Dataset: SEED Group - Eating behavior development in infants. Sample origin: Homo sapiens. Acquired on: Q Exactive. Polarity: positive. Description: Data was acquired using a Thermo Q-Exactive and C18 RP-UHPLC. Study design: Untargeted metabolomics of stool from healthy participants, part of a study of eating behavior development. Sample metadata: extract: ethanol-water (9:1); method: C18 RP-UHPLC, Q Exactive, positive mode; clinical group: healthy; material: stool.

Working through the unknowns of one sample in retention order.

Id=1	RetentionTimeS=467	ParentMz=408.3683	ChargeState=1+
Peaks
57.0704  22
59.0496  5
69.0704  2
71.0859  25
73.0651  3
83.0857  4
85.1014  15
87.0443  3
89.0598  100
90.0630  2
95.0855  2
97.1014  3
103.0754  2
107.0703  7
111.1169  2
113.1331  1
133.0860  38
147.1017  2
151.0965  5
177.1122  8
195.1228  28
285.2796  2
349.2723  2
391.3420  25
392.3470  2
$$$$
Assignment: Mass differences fit NH3 to 391.3420. Tentatively 2-[2-[2-(2-tetradecoxyethoxy)ethoxy]ethoxy]ethanol, CCCCCCCCCCCCCCOCCOCCOCCOCCO or a related isomer (C22H46O5, [M+NH4]+). Likely class: Organooxygen compounds. Confidence 0.69.
Possible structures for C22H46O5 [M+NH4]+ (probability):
- 2-[2-[2-(2-tetradecoxyethoxy)ethoxy]ethoxy]ethanol, CCCCCCCCCCCCCCOCCOCCOCCOCCO 69%
- something else 31%

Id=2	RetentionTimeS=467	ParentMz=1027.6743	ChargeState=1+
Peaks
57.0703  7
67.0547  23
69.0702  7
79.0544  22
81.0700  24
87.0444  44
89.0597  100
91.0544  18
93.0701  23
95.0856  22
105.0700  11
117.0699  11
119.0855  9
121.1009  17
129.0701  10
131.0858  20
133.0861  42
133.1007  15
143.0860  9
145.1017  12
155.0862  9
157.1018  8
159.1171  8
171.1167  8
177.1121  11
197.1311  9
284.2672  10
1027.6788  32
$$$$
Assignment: Ion C50H100NaO19+, likely [M+Na]+ of C50H100O19; structure open. Another ion of the same compound would help confirm this. Confidence 0.82.

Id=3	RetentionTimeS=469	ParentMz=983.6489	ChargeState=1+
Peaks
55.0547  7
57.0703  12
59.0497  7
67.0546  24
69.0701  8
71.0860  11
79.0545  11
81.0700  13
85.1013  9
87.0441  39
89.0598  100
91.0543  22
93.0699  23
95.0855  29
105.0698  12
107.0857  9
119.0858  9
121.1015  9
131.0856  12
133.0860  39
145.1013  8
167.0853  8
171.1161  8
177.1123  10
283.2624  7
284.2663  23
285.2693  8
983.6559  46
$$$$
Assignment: Tentative composition C48H96NaO18+. Another ion of the same compound would help confirm this. Confidence 0.69.

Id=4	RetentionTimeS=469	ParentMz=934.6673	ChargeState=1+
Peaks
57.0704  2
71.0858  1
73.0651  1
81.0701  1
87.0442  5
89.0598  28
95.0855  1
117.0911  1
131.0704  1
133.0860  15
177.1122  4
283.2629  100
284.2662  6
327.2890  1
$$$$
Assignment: Peaks explained: 283.2629 C18H35O2+, 89.0598 C4H9O2+, 87.0442 C4H7O2+. [M+NH4]+ of C46H92O17; probably CCCCCCCCCCCCCCCC(=O)OCCOCCOCCOCCOCCOCCOCCOCCOCCOCCOCCOCCOCCOCCOCCO or a near isomer. Likely class: Fatty Acyls. Confidence 0.71.
Possible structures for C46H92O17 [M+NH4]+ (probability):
- CCCCCCCCCCCCCCCC(=O)OCCOCCOCCOCCOCCOCCOCCOCCOCCOCCOCCOCCOCCOCCOCCO 71%
- something else 29%

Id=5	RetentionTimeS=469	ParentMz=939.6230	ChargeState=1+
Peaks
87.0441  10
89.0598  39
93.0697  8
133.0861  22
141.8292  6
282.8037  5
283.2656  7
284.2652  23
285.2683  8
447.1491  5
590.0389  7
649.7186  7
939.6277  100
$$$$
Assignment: Fragments: 89.0598 C4H9O2+, 87.0441 C4H7O2+. Tentative composition C46H92NaO17+. Confidence 0.51.
Possible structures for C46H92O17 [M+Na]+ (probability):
- CCCCCCCCCCCCCCCC(=O)OCCOCCOCCOCCOCCOCCOCCOCCOCCOCCOCCOCCOCCOCCOCCO 12%
- something else 88%

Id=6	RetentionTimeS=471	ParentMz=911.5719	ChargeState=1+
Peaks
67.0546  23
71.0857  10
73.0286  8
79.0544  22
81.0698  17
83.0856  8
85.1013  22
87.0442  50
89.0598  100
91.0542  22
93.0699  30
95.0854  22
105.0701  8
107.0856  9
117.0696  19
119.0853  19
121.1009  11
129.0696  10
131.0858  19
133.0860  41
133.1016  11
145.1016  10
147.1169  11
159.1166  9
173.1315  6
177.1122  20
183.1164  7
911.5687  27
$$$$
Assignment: Fragments with one fitting formula: 95.0854 C7H11+, 93.0699 C7H9+, 89.0598 C4H9O2+, 87.0442 C4H7O2+, 67.0546 C5H7+. Often a marker: 89.0598 (polyethylene glycol unit); isomers are possible. Formula: undetermined. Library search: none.

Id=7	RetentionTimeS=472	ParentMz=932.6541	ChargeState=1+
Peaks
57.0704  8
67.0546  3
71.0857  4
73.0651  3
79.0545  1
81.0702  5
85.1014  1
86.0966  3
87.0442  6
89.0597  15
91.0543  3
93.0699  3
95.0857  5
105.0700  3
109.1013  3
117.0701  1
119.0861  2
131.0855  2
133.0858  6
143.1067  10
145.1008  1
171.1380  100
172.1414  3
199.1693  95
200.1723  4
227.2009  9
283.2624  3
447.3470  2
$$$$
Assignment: Tentative composition C46H94NO17+. Confidence 0.56.
Possible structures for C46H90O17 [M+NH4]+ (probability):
- CCCCCCCCCC(=O)OCCOCCOCCOCCOCCOCCOCCOCCOCCOCCOCCOCCOCCOCCOC(=O)CCCCCCC (in silico) 8%
- CCCCCCCCCC(=O)OCCOCCOCCOCCOCCOCCOCCOCCOCCOCCOCCOCCOCCOCCOC(=O)C(CC)CCCC (in silico) 4%
- something else 88%

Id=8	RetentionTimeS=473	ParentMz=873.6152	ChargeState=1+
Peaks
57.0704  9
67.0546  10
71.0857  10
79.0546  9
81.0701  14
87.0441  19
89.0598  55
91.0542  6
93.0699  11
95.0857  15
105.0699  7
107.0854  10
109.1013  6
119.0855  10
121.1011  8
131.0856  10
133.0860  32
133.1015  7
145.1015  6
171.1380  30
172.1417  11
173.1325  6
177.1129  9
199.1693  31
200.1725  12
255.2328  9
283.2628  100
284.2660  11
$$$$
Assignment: Tentatively CCCCCCCCCCCCCCCC(=O)OCCOCCOCCOCCOCCOCCOCCOCCOCCOCCOCCOCCOCCOCCO or a related isomer (C44H88O16, [M+H]+). A better scan would help confirm this. Confidence 0.58.
Possible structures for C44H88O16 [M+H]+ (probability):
- CCCCCCCCCCCCCCCC(=O)OCCOCCOCCOCCOCCOCCOCCOCCOCCOCCOCCOCCOCCOCCO 58%
- something else 42%
